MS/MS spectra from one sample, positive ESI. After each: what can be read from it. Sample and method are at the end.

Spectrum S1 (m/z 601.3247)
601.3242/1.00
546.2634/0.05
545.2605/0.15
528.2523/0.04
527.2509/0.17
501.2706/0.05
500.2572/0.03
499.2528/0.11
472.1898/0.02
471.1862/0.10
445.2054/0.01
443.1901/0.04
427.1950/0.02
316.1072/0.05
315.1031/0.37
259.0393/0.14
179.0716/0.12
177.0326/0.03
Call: Tentative formulas, best first: C30H49O12+ (score 0.20, explains 98%). Precursor loses C4H8 to 545.2605. Eluted at 493 s.

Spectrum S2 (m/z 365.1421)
365.1403/1.00 (C22H21O5+ precursor)
199.1527/0.07
159.1189/0.11 (C12H15+)
157.1054/0.04
147.1183/0.11 (C11H15+)
145.1044/0.13
133.0999/0.10 (C10H13+)
131.0883/0.06
109.1028/0.05 (C8H13+)
95.0874/0.07 (C7H11+)
81.0721/0.06
Call: Ion formula probably C22H21O5+. Eluted at 524 s.

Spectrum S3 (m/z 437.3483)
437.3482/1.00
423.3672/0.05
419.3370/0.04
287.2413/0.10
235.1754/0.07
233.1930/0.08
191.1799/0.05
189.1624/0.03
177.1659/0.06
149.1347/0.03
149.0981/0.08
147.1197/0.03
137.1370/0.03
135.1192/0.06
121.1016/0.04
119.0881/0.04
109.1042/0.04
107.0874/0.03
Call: Tentative formulas, best first: C24H45N4O3+ (score 0.23, explains 71%). Precursor loses H2O to 419.3370. Low-mass fragments fit 149.1347 C11H17+, 107.0874 C8H11+. Eluted at 535 s.

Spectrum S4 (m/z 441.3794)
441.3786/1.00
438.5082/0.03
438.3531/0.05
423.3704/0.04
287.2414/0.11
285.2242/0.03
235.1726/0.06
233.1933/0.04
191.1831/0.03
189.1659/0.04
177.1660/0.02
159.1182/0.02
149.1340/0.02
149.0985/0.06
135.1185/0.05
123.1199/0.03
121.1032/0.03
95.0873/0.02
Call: Precursor loses H2O to 423.3704. Low-mass fragments fit 149.1340 C11H17+, 135.1185 C10H15+, 121.1032 C9H13+, 95.0873 C7H11+. Eluted at 536 s.

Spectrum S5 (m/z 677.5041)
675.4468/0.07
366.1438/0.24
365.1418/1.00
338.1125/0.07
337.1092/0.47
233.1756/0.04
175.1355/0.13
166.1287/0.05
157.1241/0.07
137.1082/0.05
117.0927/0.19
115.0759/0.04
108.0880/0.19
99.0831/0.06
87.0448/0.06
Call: Ion formula probably C37H70N2NaO7+. A better scan would help confirm this. Eluted at 540 s.

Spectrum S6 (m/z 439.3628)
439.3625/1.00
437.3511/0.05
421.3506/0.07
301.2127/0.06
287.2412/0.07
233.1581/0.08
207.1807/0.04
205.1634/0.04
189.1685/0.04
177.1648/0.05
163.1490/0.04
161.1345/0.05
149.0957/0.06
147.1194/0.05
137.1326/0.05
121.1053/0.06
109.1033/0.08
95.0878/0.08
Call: Composition C30H47O2+; not identified further. A better scan would help confirm this. Eluted at 548 s.

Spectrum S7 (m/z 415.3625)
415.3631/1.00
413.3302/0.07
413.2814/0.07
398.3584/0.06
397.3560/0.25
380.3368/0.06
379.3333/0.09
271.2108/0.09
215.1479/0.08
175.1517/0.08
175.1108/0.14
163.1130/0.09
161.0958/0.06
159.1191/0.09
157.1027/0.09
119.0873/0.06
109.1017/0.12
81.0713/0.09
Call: Composition C28H47O2+; not identified further. A better scan would help confirm this. Eluted at 549 s.

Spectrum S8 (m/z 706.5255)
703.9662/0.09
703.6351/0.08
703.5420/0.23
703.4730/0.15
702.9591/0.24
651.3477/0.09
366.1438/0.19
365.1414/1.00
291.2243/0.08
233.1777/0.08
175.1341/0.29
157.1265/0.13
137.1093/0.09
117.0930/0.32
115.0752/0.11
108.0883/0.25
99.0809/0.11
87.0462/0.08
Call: Ion formula probably C41H73NO6P+. This ion alone may not settle the call. Eluted at 550 s.

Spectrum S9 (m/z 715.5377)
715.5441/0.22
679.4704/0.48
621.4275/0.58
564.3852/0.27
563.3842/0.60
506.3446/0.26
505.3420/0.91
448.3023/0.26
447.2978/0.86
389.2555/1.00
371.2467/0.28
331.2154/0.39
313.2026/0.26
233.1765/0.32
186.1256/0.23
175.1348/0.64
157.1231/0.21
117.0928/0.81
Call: Tentative formulas, best first: C40H75O10+ (score 0.16, explains 85%). Eluted at 553 s.

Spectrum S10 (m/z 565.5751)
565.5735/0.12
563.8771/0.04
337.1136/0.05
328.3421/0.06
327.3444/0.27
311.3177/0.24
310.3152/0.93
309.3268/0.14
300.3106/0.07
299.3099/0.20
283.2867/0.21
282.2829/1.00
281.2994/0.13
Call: Likely N-[2-(hexadecanoylamino)ethyl]octadecanamide, CCCCCCCCCCCCCCCCCC(=O)NCCNC(=O)CCCCCCCCCCCCCCC or a close isomer (C36H72N2O2, [M+H]+). Eluted at 553 s.

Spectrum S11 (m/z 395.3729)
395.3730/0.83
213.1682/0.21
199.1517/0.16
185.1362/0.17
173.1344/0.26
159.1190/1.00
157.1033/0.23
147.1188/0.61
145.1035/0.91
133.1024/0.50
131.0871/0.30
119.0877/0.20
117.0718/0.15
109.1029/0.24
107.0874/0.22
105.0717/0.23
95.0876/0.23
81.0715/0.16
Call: Low-mass fragments fit 109.1029 C8H13+, 107.0874 C8H11+, 95.0876 C7H11+, 81.0715 C6H9+. Eluted at 554 s.

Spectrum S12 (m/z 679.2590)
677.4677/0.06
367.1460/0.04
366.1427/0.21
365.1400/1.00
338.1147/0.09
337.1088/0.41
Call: Tentative formulas, best first: C33H43O15+ (score 0.50, explains 80%); C31H44NaO15+ (score 0.13, explains 84%). Top candidate: [M+H]+ of C33H42O15. Assuming C33H43O15+: peaks explained: 365.1400 C22H21O5+, 337.1088 C20H17O5+. Eluted at 561 s.

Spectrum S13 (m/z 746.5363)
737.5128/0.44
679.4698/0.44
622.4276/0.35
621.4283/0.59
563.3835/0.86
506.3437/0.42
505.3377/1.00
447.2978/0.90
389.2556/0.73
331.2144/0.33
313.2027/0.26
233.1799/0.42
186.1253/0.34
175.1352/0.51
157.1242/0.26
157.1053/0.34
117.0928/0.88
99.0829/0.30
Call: Low-mass fragments fit 157.1242 C9H17O2+, 117.0928 C6H13O2+. Eluted at 562 s.

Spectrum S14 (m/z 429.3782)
429.3788/1.00
412.3699/0.10
411.3672/0.25 (C29H47O+)
394.3589/0.04
393.3589/0.09
175.1139/0.18 (C12H15O+)
173.1333/0.05 (C13H17+)
159.1194/0.10
157.1028/0.06 (C12H13+)
149.0983/0.04
147.1189/0.05 (C11H15+)
145.1029/0.06 (C11H13+)
135.1186/0.05 (C10H15+)
133.1030/0.04 (C10H13+)
123.1185/0.04 (C9H15+)
107.0870/0.04 (C8H11+)
95.0876/0.06 (C7H11+)
81.0718/0.04 (C6H9+)
Call: [M+H]+ of C29H48O2; a weak lead is CCC(CCC(C)C1CCC2C3C(=O)C=C4CC(O)CCC4(C)C3CCC12C)C(C)C or something close to it. Eluted at 564 s.
Chance of each structure for C29H48O2 [M+H]+: CCC(CCC(C)C1CCC2C3C(=O)C=C4CC(O)CCC4(C)C3CCC12C)C(C)C, p=24% | 6alpha-hydroxystigmast-4-en-3-one, CCC(CCC(C)C1CCC2C3CC(O)C4=CC(=O)CCC4(C)C3CCC12C)C(C)C, p=10% | CCC(CCC(C)C1CCC2C3C(C=O)=C4CC(O)CCC4(C)C3CCC12C)C(C)C, p=5% | something else, p=61%

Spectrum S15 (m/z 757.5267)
757.5267/1.00 (C42H75N2NaO6P+ precursor)
755.5833/0.01
755.4744/0.01
737.5098/0.01
679.4694/0.01
621.4243/0.01
563.3842/0.01
505.3438/0.01
447.2980/0.02
389.2594/0.01
331.2111/0.01
186.1277/0.01
175.1350/0.01
117.0920/0.01 (C6H13O2+)
Call: Ion formula probably C42H75N2NaO6P+. This ion alone may not settle the call. Eluted at 565 s.

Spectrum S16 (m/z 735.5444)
425.3111/0.06 (C20H46N2O5P+)
367.2797/0.11
309.2453/0.06
291.2208/0.09
233.1786/0.40
175.1353/0.68
166.1288/0.21
159.1388/0.08 (C9H19O2+)
157.1225/0.31 (C9H17O2+)
137.1080/0.36
117.0924/1.00 (C6H13O2+)
115.0766/0.34 (C6H11O2+)
108.0873/0.82
101.0984/0.08
99.0826/0.20
97.0660/0.07 (C6H9O+)
87.0462/0.36
79.0669/0.06
Call: Ion formula probably C42H76N2O6P+. A better scan would help confirm this. Eluted at 566 s.

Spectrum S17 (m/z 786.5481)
786.5474/1.00 (C44H78NNaO7P+ precursor)
738.5080/0.01
737.5149/0.01
679.4653/0.01
621.4258/0.01
564.3787/0.01
563.3840/0.01
505.3413/0.02
448.2998/0.01
447.2986/0.02
389.2514/0.01
244.1687/0.01
233.1766/0.01 (C12H25O4+)
186.1262/0.01
175.1337/0.01 (C9H19O3+)
157.1232/0.01 (C9H17O2+)
157.1022/0.01 (C12H13+)
117.0922/0.02 (C6H13O2+)
Call: A weak lead: PC O-36:6, C44H78NO7P, [M+Na]+. This ion alone may not settle the call. Eluted at 575 s.

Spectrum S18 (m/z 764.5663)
483.3598/0.11 (C28H52O4P+)
425.3159/0.09 (C25H46O3P+)
367.2737/0.12
291.2231/0.11
233.1753/0.28 (C12H25O4+)
204.1531/0.11
175.1348/1.00 (C9H19O3+)
173.1195/0.09
166.1279/0.23
159.1384/0.10 (C9H19O2+)
157.1248/0.53
137.1076/0.41
117.0927/1.00 (C6H13O2+)
115.0772/0.37 (C6H11O2+)
108.0878/0.90
99.0816/0.22 (C6H11O+)
87.0450/0.25 (C4H7O2+)
79.0665/0.11
Call: A weak lead: PC O-36:6, C44H78NO7P, [M+H]+. A better scan would help confirm this. Eluted at 577 s.

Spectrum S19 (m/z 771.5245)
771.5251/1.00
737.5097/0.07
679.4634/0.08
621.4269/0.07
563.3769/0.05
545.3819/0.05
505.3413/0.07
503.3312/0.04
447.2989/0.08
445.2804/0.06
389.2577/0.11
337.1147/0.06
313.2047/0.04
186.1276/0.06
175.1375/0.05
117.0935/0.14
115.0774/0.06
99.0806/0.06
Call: Low-mass fragments fit 115.0774 C6H11O2+. Eluted at 584 s.

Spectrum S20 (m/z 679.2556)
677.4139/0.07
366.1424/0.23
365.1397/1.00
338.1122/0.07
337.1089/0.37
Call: Tentative formulas, best first: C40H39O10+ (score 0.13, explains 90%). Eluted at 593 s.

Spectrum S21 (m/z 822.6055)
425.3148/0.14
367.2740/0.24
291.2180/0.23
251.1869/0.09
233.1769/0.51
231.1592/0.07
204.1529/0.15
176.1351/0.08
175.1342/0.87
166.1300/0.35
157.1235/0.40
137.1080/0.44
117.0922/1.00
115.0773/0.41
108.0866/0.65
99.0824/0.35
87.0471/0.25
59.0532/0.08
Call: Low-mass fragments fit 115.0773 C6H11O2+, 99.0824 C6H11O+. Eluted at 600 s.

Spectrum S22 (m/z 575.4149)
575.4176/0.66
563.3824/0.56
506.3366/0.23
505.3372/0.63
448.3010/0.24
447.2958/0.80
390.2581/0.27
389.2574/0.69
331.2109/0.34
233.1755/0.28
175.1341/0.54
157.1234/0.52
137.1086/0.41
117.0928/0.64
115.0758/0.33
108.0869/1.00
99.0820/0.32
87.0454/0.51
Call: Low-mass fragments fit 137.1086 C8H13N2+, 117.0928 C6H13O2+, 87.0454 C4H7O2+. Eluted at 614 s.

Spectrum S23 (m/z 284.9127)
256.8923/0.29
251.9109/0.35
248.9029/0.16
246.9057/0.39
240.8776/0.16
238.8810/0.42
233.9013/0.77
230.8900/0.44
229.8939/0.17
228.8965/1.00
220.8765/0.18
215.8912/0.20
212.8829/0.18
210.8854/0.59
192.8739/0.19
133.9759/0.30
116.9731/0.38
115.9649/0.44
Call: Likely inorganic or metal-containing ion. Eluted at 618 s.

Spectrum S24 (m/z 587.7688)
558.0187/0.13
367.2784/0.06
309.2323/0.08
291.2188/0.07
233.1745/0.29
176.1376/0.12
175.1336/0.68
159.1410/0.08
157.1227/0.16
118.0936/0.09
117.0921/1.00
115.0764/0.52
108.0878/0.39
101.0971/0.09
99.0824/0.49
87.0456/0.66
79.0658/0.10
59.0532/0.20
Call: Low-mass fragments fit 99.0824 C6H11O+, 87.0456 C4H7O2+. Eluted at 627 s.

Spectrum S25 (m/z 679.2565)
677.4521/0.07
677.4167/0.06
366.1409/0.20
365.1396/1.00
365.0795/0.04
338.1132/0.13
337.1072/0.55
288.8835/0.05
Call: Tentative formulas, best first: C33H43O15+ (score 0.24, explains 79%). Eluted at 632 s.

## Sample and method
Sample origin: Homo sapiens
Mass spectrometer: maXis
Preparation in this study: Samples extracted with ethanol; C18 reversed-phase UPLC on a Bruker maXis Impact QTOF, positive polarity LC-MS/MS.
Sample: method: C18 RP-UPLC maXis Impact positive mode; clinical group: healthy late preterm infant; material: skin swab
